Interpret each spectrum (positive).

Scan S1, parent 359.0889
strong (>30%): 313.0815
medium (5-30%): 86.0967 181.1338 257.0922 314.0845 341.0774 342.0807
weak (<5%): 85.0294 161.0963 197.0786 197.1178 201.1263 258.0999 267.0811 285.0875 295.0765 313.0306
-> Precursor loses H2O to 341.0774. Tentative formulas, best first: C12H20N2NaO7S+ 0.54. If right, neutral C12H20N2O7S, [M+Na]+. If C12H20N2NaO7S+: assigned ions: 341.0774 C12H18N2NaO6S+, 313.0815 C11H18N2NaO5S+, 285.0875 C10H18N2NaO4S+, 257.0922 C9H18N2NaO3S+, 197.0786 C8H14NaO4+, 181.1338 C10H17N2O+, 161.0963 C11H13O+, 86.0967 C5H12N+. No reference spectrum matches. RT = 2.3 min

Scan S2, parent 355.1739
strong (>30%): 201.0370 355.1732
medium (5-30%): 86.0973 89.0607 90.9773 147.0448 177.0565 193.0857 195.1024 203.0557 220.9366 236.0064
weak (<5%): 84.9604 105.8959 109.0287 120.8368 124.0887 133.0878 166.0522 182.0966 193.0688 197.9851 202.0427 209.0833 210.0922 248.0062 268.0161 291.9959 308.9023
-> Fragments with one fitting formula: 109.0287 C6H5O2+, 89.0607 C4H9O2+, 86.0973 C5H12N+. Possible markers: 89.0607 (polyethylene glycol unit). No confident formula. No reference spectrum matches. RT = 2.3 min

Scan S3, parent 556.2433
strong (>30%): 131.0493 [C9H7O+] 137.0599 [C8H9O2+] 161.0602 [C10H9O2+] 163.0755 [C10H11O2+] 175.0756 [C11H11O2+] 211.0967 [C11H15O4+] 309.1120
medium (5-30%): 85.0294 [C4H5O2+] 91.0553 [C7H7+] 105.0713 119.0493 [C8H7O+] 127.0404 133.0666 138.0648 147.0443 [C9H7O2+] 149.0617 151.0755 [C9H11O2+] 164.0793 167.0705 [C9H11O3+] 179.0706 [C10H11O3+] 181.0868 [C10H13O3+] 187.0758 [C12H11O2+] 193.0887 [C14H11N+•] 217.0883 251.1094 279.1057 310.1197 311.1270 341.1439 [C13H25O10+]
weak (<5%): 97.0291 103.0552 [C8H7+] 152.0807 162.0670 176.0803 312.1357 447.3528
-> Tentatively COc1cc(C(OC2OC(CO)C(O)C(O)C2O)C(CO)Oc2ccc(C=CCO)cc2OC)ccc1O or a related isomer (C26H34O12, [M+NH4]+). (p = 0.52). RT = 2.2 min.
Chance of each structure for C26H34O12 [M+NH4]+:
- Citrusin A, COc1cc(C=CCO)ccc1OC(CO)C(O)c1ccc(OC2OC(CO)C(O)C(O)C2O)c(OC)c1: 30%
- COc1ccc(C(OC2OC(CO)C(O)C(O)C2O)C(CO)Oc2ccc(C=CCO)cc2OC)cc1O: 13%
- COc1cc(C(OC2OC(CO)C(O)C(O)C2O)C(CO)Oc2ccc(C=CCO)cc2OC)ccc1O: 11%
- COc1cc(C(O)C(CO)Oc2ccc(C=CCOC3OC(CO)C(O)C(O)C3O)cc2OC)ccc1O: 7%
- COc1cc(C(O)C(COC2OC(CO)C(O)C(O)C2O)Oc2ccc(C=CCO)cc2OC)ccc1O: 7%
- something else: 32%

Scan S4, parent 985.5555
strong (>30%): 493.2811 494.2841
medium (5-30%): 98.0965 [C6H12N+] 155.1180 [C8H15N2O+] 229.2024 [C11H25N4O+] 251.0701 [C16H11O3+] 265.0858 464.2544
weak (<5%): 100.0757 112.1121 119.0492 129.1386 212.1760 214.1914 266.0891 322.1433 450.2389 476.2545 495.2869
-> Best ion formula, uncertain: C56H73N8O8+. (p = 0.62). RT = 2.2 min

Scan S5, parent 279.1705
strong (>30%): 86.0966 [C5H12N+] 120.0809 [C8H10N+]
medium (5-30%): 87.0999 121.0844 166.0865 [C9H12NO2+] 279.1700 [C15H23N2O3+ precursor]
-> Tentatively H-Leu-Phe-OH, CC(C)CC(N)C(=O)NC(Cc1ccccc1)C(=O)O or a related isomer (C15H22N2O3, [M+H]+). Likely class: Carboxylic acids and derivatives. (p = 0.53). RT = 2.3 min.
Chance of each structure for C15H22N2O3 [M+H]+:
- H-Leu-Phe-OH, CC(C)CC(N)C(=O)NC(Cc1ccccc1)C(=O)O: 53%
- H-Ile-Phe, CCC(C)C(N)C(=O)NC(Cc1ccccc1)C(=O)O: 6%
- something else: 41%

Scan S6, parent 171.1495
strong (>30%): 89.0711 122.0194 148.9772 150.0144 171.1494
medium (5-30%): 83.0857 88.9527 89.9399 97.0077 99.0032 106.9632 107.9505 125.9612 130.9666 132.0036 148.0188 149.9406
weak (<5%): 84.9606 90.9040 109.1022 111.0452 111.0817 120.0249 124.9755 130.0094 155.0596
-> Best ion formula, uncertain: C9H19N2O+. This ion alone may not settle the call. Much of the strong signal is not assigned to this ion. RT = 2.3 min

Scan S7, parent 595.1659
strong (>30%): 325.0714 [C18H13O6+] 337.0696 [C19H13O6+] 355.0823 [C19H15O7+] 367.0817 [C20H15O7+] 379.0816 409.0920 421.0921 427.1037 [C22H19O9+] 439.1042 457.1136 [C23H21O10+] 541.1321 [C27H25O12+]
medium (5-30%): 351.0892 356.0888 [C19H16O7+•] 368.0905 [C20H16O7+•] 380.0915 [C21H16O7+•] 381.1028 [C14H21O12+] 385.0969 [C13H21O13+] 393.1035 [C15H21O12+] 410.0982 422.0997 428.1110 [C22H20O9+•] 433.1006 [C17H21O13+] 440.1132 [C23H20O9+•] 445.1139 [C22H21O10+] 463.1010 [C25H19O9+] 475.1245 [C23H23O11+] 481.1205 [C18H25O15+] 487.1277 499.1337 511.1227 [C26H23O11+] 523.1342 524.1318 529.1435 542.1479 559.1438 [C27H27O13+] 577.1678
-> Ion formula C27H31O15+; adduct and structure open. (p = 1.00). RT = 2.3 min

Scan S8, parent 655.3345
strong (>30%): 153.1025 [C8H13N2O+] 232.0709 [C11H10N3O3+] 265.0858 [C17H13O3+] 655.3349 [C34H47N4O9+ precursor]
medium (5-30%): 84.0816 [C5H10N+] 98.0969 [C6H12N+] 110.0976 119.0491 [C8H7O+] 120.0582 155.1183 [C8H15N2O+] 195.0058 238.0491 [C14H8NO3+] 266.0894 419.1959 [C25H27N2O4+] 448.2304 462.2407 463.2503 484.2042 493.2802 494.2938 517.2925 535.3036 601.3145 [C32H45N2O9+] 612.2935 [C32H42N3O9+] 613.3074 619.3134 [C34H43N4O7+] 620.3271
weak (<5%): 184.1471 198.1629 204.1040 247.0799 251.0736 420.2063 485.2019 [C24H29N4O7+] 518.2933 564.2791
-> Best ion formula, uncertain: C34H47N4O9+. (p = 0.56). RT = 2.3 min

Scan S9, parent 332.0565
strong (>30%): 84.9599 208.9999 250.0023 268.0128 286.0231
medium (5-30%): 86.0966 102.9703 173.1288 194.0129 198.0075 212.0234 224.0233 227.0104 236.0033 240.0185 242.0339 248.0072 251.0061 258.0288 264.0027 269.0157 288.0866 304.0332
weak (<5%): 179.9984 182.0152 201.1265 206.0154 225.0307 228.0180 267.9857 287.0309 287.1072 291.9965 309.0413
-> Likely metal adduct ion. (p = 0.58). RT = 2.2 min

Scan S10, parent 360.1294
strong (>30%): 85.0286 [C4H5O2+] 97.0286 [C5H5O2+] 105.0184 [C3H5O4+] 109.0286 [C6H5O2+] 127.0391 [C6H7O3+] 145.0497 [C6H9O4+] 159.0291 [C6H7O5+]
medium (5-30%): 81.0338 [C5H5O+] 84.9599 86.0967 87.0078 [C3H3O3+] 99.0442 [C5H7O2+] 108.0446 126.0552 128.0424 145.1015 [C11H13+] 163.1141 197.1171 [C11H17O3+] 231.0501 [C9H11O7+] 296.0078
weak (<5%): 86.0318 98.0328 110.0331 129.0184 [C5H5O4+] 146.0534 146.1053 147.0307 160.0348 161.0614 198.1233 203.0737 213.0403 [C9H9O6+] 213.1268 230.0696 248.0806 278.0010
-> Likely O=C(O)CC(=O)OCC1OC(Oc2ccccc2)C(O)C(O)C1O or a close isomer (C15H18O9, [M+NH4]+). (p = 0.71). RT = 2.2 min.
Chance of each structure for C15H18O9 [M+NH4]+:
- O=C(O)CC(=O)OCC1OC(Oc2ccccc2)C(O)C(O)C1O: 71%
- something else: 29%

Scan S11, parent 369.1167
strong (>30%): 85.0286 [C4H5O2+] 91.0543 [C7H7+] 97.0285 [C5H5O2+] 127.0390 [C6H7O3+] 145.0497 [C6H9O4+] 193.0863 [C11H13O3+]
medium (5-30%): 81.0345 [C5H5O+] 87.0087 [C3H3O3+] 89.0606 [C4H9O2+] 92.0587 99.0450 [C5H7O2+] 105.0184 [C3H5O4+] 109.0298 113.0246 124.0873 137.0618 141.0202 159.0311 167.0728 177.0574 209.0793
weak (<5%): 86.0324 86.0972 98.0323 99.0088 108.0453 115.0766 126.0562 131.0348 133.0870 187.0776 194.0913 207.1019 215.0570 231.0540 235.1002
-> Likely formula C17H20O9 ([M+H]+, ion C17H21O9+). (p = 0.82). RT = 2.2 min

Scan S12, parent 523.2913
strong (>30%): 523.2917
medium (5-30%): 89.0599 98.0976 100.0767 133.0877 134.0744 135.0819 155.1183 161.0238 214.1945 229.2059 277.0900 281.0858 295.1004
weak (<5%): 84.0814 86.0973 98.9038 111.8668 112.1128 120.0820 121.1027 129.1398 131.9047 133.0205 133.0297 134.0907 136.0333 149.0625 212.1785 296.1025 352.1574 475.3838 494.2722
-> Best ion formula, uncertain: C29H39N4O5+. This scan alone may not settle the call. RT = 2.3 min

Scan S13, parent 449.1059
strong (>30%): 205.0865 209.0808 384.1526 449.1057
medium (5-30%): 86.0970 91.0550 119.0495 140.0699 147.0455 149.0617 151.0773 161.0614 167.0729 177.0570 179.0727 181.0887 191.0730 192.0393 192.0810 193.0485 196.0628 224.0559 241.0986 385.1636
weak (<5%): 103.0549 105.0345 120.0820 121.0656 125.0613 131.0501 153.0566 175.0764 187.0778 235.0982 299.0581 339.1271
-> Fragments with one fitting formula: 121.0656 C8H9O+, 103.0549 C8H7+, 91.0550 C7H7+, 86.0970 C5H12N+. No confident formula. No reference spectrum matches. RT = 2.3 min

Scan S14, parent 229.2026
strong (>30%): 155.1180 [C8H15N2O+] 184.1696 229.2025 [C11H25N4O+ precursor]
medium (5-30%): 81.0342 [C5H5O+] 81.0705 [C6H9+] 83.0861 [C6H11+] 84.9606 85.0296 86.0972 [C5H12N+] 91.0550 [C7H7+] 97.0292 99.0452 109.0298 109.1022 [C8H13+] 112.1126 [C7H14N+] 113.0719 [C5H9N2O+] 127.0402 133.1025 152.1469 166.0518 169.0887 189.0381 212.1777 213.1141
-> Likely formula C11H24N4O ([M+H]+, ion C11H25N4O+). (p = 0.85). RT = 2.2 min.
Chance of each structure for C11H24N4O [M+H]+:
- N-(3-aminopropyl)-N'-(3-isocyanatopropyl)butane-1,4-diamine, NCCCNCCCCNCCCN=C=O: 15%
- NCCCNCCCCN1CCCNC1=O (in silico): 12%
- O=C1NCCCNCCCCNCCCN1 (in silico): 3%
- something else: 70%

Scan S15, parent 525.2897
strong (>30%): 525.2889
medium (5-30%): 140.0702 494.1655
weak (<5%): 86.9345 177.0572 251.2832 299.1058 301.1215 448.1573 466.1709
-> Ion formula C22H46NaO12+; adduct and structure open. This ion alone may not settle the call. RT = 2.3 min

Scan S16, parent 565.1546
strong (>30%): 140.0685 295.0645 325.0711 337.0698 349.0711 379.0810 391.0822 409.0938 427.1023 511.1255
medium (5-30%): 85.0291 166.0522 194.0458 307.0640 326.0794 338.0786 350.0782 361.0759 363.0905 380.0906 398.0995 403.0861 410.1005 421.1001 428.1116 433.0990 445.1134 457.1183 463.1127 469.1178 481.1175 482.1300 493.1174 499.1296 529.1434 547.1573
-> Ion formula C26H29O14+; adduct and structure open. This scan alone may not settle the call. RT = 2.3 min

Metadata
Organism: Zea mays
MS platform: Q-Exactive
Preparation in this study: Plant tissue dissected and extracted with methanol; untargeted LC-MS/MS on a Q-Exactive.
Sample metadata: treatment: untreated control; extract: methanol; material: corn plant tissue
Title: Corn-Bacillus Interaction V
